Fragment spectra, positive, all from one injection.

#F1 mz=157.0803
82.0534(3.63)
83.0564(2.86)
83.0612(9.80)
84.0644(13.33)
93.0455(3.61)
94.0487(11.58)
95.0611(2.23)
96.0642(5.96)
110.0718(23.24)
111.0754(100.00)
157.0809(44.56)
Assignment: Precursor loses CH2O2 to 111.0754. Composition C6H10N3O2+; not identified further. What was isolated is the M+1 isotope of that ion. RT = 10.9 min

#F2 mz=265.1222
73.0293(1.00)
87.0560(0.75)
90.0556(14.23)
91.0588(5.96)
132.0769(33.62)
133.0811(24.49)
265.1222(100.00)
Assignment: Precursor loses C5H8O4 to 133.0811. Ion C9H18N3O6+, likely [M+H]+ of C9H17N3O6; structure open. What was isolated is the M+1 isotope of that ion. Confidence 0.72. RT = 11.0 min

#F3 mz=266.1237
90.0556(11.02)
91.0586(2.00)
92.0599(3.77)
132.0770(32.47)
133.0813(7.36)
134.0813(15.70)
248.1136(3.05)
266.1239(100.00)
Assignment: Precursor loses C5H8O4 to 134.0813. Composition C10H20NO7+; not identified further. This ion alone may not settle the call. RT = 11.1 min

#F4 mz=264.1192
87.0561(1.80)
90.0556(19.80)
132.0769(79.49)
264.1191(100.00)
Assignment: Precursor loses C5H8O4 to 132.0769. [M+H]+ of C9H17N3O6; best candidate, uncertain: Creatine riboside, CN(CC(=O)O)C(N)=NC1OC(CO)C(O)C1O. A better scan would help confirm this. Confidence 0.56. RT = 11.1 min.
Ranked candidates for C9H17N3O6 [M+H]+: Creatine riboside, CN(CC(=O)O)C(N)=NC1OC(CO)C(O)C1O, p=56% | something else, p=44%

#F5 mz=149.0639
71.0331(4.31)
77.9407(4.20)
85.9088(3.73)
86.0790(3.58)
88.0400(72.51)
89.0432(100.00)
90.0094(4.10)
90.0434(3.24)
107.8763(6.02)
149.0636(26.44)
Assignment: Precursor loses C2H4O2 to 89.0432. Composition C5H10NO4+; not identified further. What was isolated is the M+1 isotope of that ion. RT = 11.3 min

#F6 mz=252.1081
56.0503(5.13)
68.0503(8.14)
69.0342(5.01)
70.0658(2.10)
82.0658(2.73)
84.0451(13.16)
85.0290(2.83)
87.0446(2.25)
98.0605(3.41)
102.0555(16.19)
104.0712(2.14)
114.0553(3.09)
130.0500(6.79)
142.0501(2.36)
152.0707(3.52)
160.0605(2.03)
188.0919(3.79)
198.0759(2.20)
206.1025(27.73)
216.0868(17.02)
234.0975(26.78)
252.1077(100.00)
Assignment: Precursor loses H2O to 234.0975, 2 H2O to 216.0868, CH2O2 to 206.1025, CH2O2 + H2O to 188.0919. [M+H]+ of C9H17NO7; best candidate, uncertain: O=C(O)CCC(NCC(O)C(O)CO)C(=O)O. Confidence 0.60. RT = 11.6 min.
Ranked candidates for C9H17NO7 [M+H]+: O=C(O)CCC(NCC(O)C(O)CO)C(=O)O, p=60% | something else, p=40%

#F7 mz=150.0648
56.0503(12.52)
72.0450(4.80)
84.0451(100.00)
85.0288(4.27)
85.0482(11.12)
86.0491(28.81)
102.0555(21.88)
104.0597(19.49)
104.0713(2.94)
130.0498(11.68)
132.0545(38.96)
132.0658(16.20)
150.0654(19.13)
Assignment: Precursor loses H2O to 132.0545, CH2O2 to 104.0597, CH2O2 + H2O to 86.0491. Small ions: 102.0555 C4H8NO2+, 84.0451 C4H6NO+, 56.0503 C3H6N+. RT = 11.7 min

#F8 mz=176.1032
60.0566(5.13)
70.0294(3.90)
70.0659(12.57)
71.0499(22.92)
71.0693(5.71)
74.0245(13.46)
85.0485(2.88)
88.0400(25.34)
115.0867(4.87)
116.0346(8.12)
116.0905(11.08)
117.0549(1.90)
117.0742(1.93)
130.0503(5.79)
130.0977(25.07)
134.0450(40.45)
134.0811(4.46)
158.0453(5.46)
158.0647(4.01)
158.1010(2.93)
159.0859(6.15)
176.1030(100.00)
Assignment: Precursor loses CH2O2 to 130.0977. Ion C6H14N3O3+, likely [M+H]+ of C6H13N3O3; structure open. Confidence 0.83. The spectrum may be mixed. RT = 11.8 min.
Ranked candidates for C6H13N3O3 [M+H]+: 5-Guanidino-2-hydroxypentanoic acid, N=C(N)NCCCC(O)C(=O)O, p=41% | something else, p=59%

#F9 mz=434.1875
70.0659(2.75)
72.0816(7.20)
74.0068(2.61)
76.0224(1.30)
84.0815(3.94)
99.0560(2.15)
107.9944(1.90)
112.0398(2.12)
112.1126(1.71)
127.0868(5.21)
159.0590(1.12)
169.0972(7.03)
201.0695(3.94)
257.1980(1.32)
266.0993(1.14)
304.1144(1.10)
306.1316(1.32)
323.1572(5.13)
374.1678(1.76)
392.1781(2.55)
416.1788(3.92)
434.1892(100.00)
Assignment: Precursor loses H2O to 416.1788, C2H2O to 392.1781, C2H4O2 to 374.1678. Fragments: 416.1788 C17H30N5O3S2+, 323.1572 C12H27N4O2S2+, 169.0972 C8H13N2O2+, 127.0868 C6H11N2O+, 84.0815 C5H10N+, 72.0816 C4H10N+. Ion C17H32N5O4S2+, likely [M+H]+ of C17H31N5O4S2; structure open. Confidence 0.84. RT = 11.9 min

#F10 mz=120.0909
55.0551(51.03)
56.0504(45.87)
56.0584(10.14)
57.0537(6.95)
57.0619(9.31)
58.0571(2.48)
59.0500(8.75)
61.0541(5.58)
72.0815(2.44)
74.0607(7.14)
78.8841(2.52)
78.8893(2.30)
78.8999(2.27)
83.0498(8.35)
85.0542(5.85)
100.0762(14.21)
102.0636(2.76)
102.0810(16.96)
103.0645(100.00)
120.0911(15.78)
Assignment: Precursor loses NH3 to 103.0645, H2O to 102.0810. Small ions: 74.0607 C3H8NO+, 59.0500 C3H7O+, 55.0551 C4H7+. RT = 11.9 min

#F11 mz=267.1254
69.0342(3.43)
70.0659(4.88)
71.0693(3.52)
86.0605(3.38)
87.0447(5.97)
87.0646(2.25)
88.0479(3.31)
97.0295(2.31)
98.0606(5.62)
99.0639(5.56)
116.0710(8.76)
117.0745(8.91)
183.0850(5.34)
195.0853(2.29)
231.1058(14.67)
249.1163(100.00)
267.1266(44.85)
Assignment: Precursor loses H2O to 249.1163, 2 H2O to 231.1058. Best ion formula, uncertain: C10H20NO7+. What was isolated is the M+1 isotope of that ion. RT = 11.9 min

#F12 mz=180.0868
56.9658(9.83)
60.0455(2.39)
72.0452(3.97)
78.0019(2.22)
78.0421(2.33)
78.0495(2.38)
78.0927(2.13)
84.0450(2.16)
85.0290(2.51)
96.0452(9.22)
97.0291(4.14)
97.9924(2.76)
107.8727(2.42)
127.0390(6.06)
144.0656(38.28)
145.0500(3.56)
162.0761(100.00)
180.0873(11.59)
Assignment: Precursor loses H2O to 162.0761, 2 H2O to 144.0656. Main product ions: 162.0761 C6H12NO4+, 144.0656 C6H10NO3+, 96.0452 C5H6NO+. Tentatively Glucosamine, NC1C(O)OC(CO)C(O)C1O or a related isomer (C6H13NO5, [M+H]+). Confidence 0.68. RT = 12.2 min.
Ranked candidates for C6H13NO5 [M+H]+: Glucosamine, NC1C(O)OC(CO)C(O)C1O, p=45% | 3-amino-3-deoxy-glucopyranose, NC1C(O)C(O)OC(CO)C1O, p=17% | 2-amino-3,4,5,6-tetrahydroxyhexanal, NC(C=O)C(O)C(O)C(O)CO, p=7% | 1-amino-3,4,5,6-tetrahydroxyhexan-2-one, NCC(=O)C(O)C(O)C(O)CO, p=6% | something else, p=25%

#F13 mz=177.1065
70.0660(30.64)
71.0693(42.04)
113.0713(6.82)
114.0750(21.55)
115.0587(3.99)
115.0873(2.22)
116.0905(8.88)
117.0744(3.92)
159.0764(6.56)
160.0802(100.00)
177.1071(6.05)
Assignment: Precursor loses NH3 to 160.0802. Composition C6H14N3O3+; not identified further. What was isolated is the M+1 isotope of that ion. RT = 12.3 min

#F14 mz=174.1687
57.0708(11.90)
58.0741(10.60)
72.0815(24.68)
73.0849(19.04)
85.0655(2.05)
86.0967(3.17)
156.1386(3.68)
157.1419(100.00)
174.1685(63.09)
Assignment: Precursor loses NH3 to 157.1419. Composition C9H21N2O+; not identified further. What was isolated is the M+1 isotope of that ion. RT = 12.4 min

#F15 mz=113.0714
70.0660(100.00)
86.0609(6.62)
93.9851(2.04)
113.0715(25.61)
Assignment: Precursor loses HNCO to 70.0660. Best ion formula, uncertain: C5H9N2O+. Confidence 0.85. RT = 12.4 min

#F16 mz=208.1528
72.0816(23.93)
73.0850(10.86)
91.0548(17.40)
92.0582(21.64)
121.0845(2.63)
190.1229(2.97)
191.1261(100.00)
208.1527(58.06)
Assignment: Precursor loses NH3 to 191.1261. Composition C12H19N2O+; not identified further. What was isolated is the M+1 isotope of that ion. RT = 12.5 min

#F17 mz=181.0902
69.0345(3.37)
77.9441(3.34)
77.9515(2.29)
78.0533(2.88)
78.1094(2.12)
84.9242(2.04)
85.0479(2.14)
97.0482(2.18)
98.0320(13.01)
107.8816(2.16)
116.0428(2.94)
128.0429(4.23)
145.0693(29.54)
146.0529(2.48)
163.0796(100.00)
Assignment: Precursor loses H2O to 163.0796, 2 H2O to 145.0693. RT = 12.6 min

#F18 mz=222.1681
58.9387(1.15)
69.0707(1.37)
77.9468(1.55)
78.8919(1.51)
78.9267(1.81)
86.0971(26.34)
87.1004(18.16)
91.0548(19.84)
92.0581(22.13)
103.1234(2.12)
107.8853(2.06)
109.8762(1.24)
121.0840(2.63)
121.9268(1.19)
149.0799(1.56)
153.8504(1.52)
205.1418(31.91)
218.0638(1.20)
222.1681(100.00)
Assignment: Precursor loses NH3 to 205.1418. Small ions: 103.1234 C5H15N2+. RT = 12.7 min

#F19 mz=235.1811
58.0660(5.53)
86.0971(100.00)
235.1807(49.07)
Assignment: Ion C14H23N2O+, likely [M+H]+ of C14H22N2O; structure open. Confidence 0.84. RT = 12.9 min.
Ranked candidates for C14H22N2O [M+H]+: 2-(diethylamino)-N-(2-phenylethyl)acetamide, CCN(CC)CC(=O)NCCc1ccccc1, p=10% | something else, p=90%

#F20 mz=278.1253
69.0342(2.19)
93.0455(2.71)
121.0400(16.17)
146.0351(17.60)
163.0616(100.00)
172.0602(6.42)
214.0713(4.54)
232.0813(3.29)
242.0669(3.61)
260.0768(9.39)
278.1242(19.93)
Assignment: Fragments: 163.0616 C7H7N4O+, 146.0351 C7H4N3O+, 121.0400 C6H5N2O+. Likely Queuine, Nc1nc2[nH]cc(CNC3C=CC(O)C3O)c2c(=O)[nH]1 (C12H15N5O3, [M+H]+). Confidence 0.81. RT = 13.2 min.
Ranked candidates for C12H15N5O3 [M+H]+: Queuine, Nc1nc2[nH]cc(CNC3C=CC(O)C3O)c2c(=O)[nH]1, p=81% | something else, p=19%

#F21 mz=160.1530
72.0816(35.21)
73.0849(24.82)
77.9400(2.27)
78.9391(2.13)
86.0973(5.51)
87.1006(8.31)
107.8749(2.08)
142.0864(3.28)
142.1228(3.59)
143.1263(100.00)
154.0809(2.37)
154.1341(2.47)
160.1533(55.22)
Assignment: Precursor loses NH3 to 143.1263. Composition C8H19N2O+; not identified further. What was isolated is the M+1 isotope of that ion. RT = 13.3 min

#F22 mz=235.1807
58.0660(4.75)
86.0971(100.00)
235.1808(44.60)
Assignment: Ion C14H23N2O+, likely [M+H]+ of C14H22N2O; structure open. Confidence 0.84. RT = 13.6 min

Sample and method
Species: Homo sapiens
MS platform: Thermo Q Exactive HF hybrid Orbitrap
Sample metadata: time: infancy; clinical group: peanut allergic; material: feces; chromatography: HILIC; SeQuant ZIC-pHILIC (150 x 2.1 mm,5um); allergic infant: Allergic infant
Title: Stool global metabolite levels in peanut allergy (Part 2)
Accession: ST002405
